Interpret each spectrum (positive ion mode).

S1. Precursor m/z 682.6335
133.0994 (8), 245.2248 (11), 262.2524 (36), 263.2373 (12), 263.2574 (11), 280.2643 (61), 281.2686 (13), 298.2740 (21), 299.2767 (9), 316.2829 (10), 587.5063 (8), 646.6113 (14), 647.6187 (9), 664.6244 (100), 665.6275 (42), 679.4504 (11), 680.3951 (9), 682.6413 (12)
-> C42H84NO5+; most likely C42H83NO5 as [M+H]+. No structure assigned. This scan alone may not settle the call. (p = 0.74). RT = 10.6 min.
Assigned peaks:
  682.6413 precursor
  664.6244 C42H82NO4+ (loss of H2O)
  646.6113 C42H80NO3+ (loss of 2 H2O)
  298.2740 C18H36NO2+
  280.2643 C18H34NO+
  263.2373 C18H31O+
  262.2524 C18H32N+

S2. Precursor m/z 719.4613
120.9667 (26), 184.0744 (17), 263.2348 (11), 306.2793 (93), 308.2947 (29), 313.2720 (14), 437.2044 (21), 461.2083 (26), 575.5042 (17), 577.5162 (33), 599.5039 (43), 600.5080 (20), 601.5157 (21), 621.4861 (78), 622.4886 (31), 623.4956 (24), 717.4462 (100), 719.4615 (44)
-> Ion formula probably C39H69NaO8P+. RT = 10.5 min

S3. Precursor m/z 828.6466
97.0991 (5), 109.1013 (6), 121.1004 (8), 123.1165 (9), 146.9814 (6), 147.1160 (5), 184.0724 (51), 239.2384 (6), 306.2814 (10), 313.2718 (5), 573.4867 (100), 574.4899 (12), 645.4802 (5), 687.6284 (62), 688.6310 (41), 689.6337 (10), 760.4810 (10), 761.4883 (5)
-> Neutral losses: C2H8NO4P to 687.6284. No formula scored well. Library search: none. RT = 9.2 min

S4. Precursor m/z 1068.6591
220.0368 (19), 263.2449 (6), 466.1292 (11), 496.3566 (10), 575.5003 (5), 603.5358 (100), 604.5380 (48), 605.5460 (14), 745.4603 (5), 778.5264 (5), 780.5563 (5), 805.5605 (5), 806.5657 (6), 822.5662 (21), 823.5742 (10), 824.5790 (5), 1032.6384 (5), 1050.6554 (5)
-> C53H99NO18P+; most likely C53H98NO18P as [M+H]+. No structure assigned. (p = 0.75). RT = 9.6 min.
Assigned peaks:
  1032.6384 C53H95NO16P+ (loss of 2 H2O)
  824.5790 C46H83NO9P+
  823.5742 C50H79O9+
  822.5662 C50H78O9+•
  806.5657 C42H80NO13+
  805.5605 C43H82O11P+
  780.5563 C44H79NO8P+
  778.5264 C40H77NO11P+
  603.5358 C39H71O4+
  466.1292 C28H20NO6+
  220.0368 C7H11NO5P+
Candidates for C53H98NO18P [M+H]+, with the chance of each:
  CCCCCCCCC=CCCCCCCCC(=O)OCC(COP(=O)(O)OCCNCC1(O)OCC(O)C(OC2OC(CO)C(O)C(O)C2O)C1O)OC(=O)CCCCCCCC=CCCCCCCCC (in silico) (0.13)
  none of these (0.87)

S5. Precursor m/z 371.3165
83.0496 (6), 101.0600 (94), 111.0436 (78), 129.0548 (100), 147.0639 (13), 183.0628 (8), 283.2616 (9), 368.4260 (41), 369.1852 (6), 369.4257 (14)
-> Tentatively Di(2-ethylhexyl) adipate, CCCCC(CC)COC(=O)CCCCC(=O)OCC(CC)CCCC (C22H42O4, [M+H]+). (p = 0.55). RT = 9.8 min.
Assigned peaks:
  129.0548 C6H9O3+
  111.0436 C6H7O2+
  101.0600 C5H9O2+
  83.0496 C5H7O+
Candidates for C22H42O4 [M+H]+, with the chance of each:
  Di(2-ethylhexyl) adipate, CCCCC(CC)COC(=O)CCCCC(=O)OCC(CC)CCCC (0.55)
  Dioctyl adipate, CCCCCCCCOC(=O)CCCCC(=O)OCCCCCCCC (0.10)
  none of these (0.35)

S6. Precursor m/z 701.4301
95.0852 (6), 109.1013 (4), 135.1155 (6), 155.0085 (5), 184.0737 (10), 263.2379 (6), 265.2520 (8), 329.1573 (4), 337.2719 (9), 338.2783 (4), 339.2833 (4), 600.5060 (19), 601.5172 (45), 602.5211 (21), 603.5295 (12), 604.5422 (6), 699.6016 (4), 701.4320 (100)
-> No formula scored well. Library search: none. RT = 10.8 min

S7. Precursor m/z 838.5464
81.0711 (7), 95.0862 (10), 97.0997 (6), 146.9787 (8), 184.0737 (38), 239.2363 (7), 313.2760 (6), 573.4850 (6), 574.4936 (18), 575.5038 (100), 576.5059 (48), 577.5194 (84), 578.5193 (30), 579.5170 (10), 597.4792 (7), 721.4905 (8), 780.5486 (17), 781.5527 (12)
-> Tentatively the lipid PC 36:4;O2 (C44H80NO10P, [M+Na]+). The selected precursor is its M+2 isotope peak. (p = 0.54). RT = 9.3 min

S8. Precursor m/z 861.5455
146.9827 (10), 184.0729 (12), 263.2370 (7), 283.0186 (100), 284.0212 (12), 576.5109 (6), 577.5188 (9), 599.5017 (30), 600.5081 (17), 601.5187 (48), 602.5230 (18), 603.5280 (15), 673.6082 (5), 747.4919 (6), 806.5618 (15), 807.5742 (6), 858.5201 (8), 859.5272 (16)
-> Ion formula probably C45H82O13P+. This ion alone may not settle the call. RT = 9.2 min

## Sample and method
MS platform: maXis
Sample: a blank or control run
Run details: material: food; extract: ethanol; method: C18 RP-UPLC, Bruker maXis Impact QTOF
Data set: ONR - Human Diet - QTOF
